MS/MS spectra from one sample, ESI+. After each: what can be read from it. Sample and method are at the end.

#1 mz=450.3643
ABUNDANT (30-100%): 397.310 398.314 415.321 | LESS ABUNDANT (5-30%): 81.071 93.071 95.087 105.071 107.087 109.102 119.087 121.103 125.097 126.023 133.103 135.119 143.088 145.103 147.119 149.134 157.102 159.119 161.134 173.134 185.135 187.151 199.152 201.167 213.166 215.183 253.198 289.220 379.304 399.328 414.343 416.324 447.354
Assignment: Losses from the precursor: 2 H2O to 414.343. Low-mass fragments fit 157.102 C12H13+, 125.097 C8H13O+, 109.102 C8H13+, 107.087 C8H11+, 105.071 C8H9+, 95.087 C7H11+, 93.071 C7H9+, 81.071 C6H9+. Eluted at 276 s.

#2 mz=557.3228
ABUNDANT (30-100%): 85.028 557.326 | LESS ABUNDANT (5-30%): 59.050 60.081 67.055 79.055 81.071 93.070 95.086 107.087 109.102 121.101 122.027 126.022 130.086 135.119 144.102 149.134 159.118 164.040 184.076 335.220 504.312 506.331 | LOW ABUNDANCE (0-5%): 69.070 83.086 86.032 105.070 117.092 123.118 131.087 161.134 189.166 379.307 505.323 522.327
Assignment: Low-mass fragments fit 121.101 C9H13+, 109.102 C8H13+, 107.087 C8H11+, 95.086 C7H11+, 93.070 C7H9+, 85.028 C4H5O2+, 81.071 C6H9+, 79.055 C6H7+, 67.055 C5H7+, 60.081 C3H10N+, 59.050 C3H7O+. Often a marker: 85.028 (the acylcarnitine marker); isomers are possible. Eluted at 276 s.

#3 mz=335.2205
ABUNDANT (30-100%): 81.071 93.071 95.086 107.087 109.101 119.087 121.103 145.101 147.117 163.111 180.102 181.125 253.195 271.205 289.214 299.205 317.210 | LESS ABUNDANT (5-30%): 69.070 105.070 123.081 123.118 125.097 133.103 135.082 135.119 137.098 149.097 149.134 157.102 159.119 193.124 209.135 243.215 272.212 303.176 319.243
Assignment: Losses from the precursor: H2O to 317.210, CH2O2 to 289.214, CH2O2 + H2O to 271.205. Low-mass fragments fit 157.102 C12H13+, 149.097 C10H13O+, 147.117 C11H15+, 145.101 C11H13+, 125.097 C8H13O+, 123.118 C9H15+, 123.081 C8H11O+, 119.087 C9H11+, 109.101 C8H13+, 107.087 C8H11+, 105.070 C8H9+, 95.086 C7H11+, 93.071 C7H9+, 81.071 C6H9+, 69.070 C5H9+. Eluted at 275 s.

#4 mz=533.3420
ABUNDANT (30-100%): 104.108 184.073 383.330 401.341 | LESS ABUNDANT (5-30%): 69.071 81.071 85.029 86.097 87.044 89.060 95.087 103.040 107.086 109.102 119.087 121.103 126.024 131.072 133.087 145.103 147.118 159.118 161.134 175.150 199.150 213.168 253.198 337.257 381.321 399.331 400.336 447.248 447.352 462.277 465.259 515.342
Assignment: Low-mass fragments fit 109.102 C8H13+, 107.086 C8H11+, 104.108 C5H14NO+, 95.087 C7H11+, 89.060 C4H9O2+, 87.044 C4H7O2+, 86.097 C5H12N+, 85.029 C4H5O2+, 81.071 C6H9+, 69.071 C5H9+. Often a marker: 104.108 (choline); isomers are possible. Eluted at 277 s.

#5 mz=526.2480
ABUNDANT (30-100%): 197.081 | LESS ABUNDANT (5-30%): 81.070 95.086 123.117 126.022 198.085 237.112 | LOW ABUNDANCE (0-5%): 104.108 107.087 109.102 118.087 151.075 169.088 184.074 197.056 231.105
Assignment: Low-mass fragments fit 123.117 C9H15+, 95.086 C7H11+, 81.070 C6H9+. Eluted at 277 s.

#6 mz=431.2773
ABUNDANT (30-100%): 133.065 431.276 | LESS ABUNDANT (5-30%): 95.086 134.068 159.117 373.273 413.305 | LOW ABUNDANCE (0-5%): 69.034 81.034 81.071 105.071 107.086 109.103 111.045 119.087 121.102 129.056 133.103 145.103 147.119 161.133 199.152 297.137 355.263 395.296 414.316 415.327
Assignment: Ion C24H40NaO5+, likely [M+Na]+ of C24H40O5; structure open. Class: Steroids and steroid derivatives. This scan alone may not settle the call. Eluted at 277 s.
Fragment ions: 81.071: C6H9+; 95.086: C7H11+; 107.086: C8H11+; 133.065: C9H9O+; 159.117: C12H15+; 161.133: C12H17+; 431.276: precursor

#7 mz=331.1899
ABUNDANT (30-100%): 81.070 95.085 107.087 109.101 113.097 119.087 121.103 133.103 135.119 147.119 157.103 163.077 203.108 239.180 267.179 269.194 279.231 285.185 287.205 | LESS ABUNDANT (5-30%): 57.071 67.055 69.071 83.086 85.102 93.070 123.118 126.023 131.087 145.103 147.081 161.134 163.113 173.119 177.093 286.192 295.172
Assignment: Losses from the precursor: CH2O2 to 285.185. Low-mass fragments fit 163.113 C11H15O+, 123.118 C9H15+, 113.097 C7H13O+, 109.101 C8H13+, 107.087 C8H11+, 95.085 C7H11+, 93.070 C7H9+, 85.102 C6H13+, 83.086 C6H11+, 81.070 C6H9+, 69.071 C5H9+, 67.055 C5H7+, 57.071 C4H9+. Eluted at 274 s.

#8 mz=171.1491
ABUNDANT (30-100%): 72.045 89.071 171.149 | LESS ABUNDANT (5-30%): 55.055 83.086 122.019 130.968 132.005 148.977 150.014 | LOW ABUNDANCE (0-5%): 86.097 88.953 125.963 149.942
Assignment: Tentatively 3-Cyclohexyl-1,1-dimethylurea, CN(C)C(=O)NC1CCCCC1 (C9H18N2O, [M+H]+). Class: Organic carbonic acids and derivatives. Eluted at 277 s.
Possible structures for C9H18N2O [M+H]+ (probability): 3-Cyclohexyl-1,1-dimethylurea, CN(C)C(=O)NC1CCCCC1 63%; other 37%
Fragment ions: 55.055: C4H7+ (loss of C5H12N2O); 72.045: C3H6NO+ (loss of C6H13N); 83.086: C6H11+ (loss of C3H8N2O); 86.097: C5H12N+ (loss of C4H7NO); 89.071: C3H9N2O+ (loss of C6H10); 171.149: precursor

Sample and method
Source: Mus musculus
Mass spectrometer: Q-Exactive
Preparation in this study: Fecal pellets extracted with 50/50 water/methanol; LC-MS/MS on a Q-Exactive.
Time: collection 7
Treatment: room air control
Cage: 4
Latitude and longitude as deposited: 32.84 N, 117.26 W
Genotype: LDLR knockout
Medium: high-fat diet
Dose: 8 weeks
Setting: On counter
Material: feces
Extract: 50/50 water/methanol
Project: Mouse Fecal Metabolites
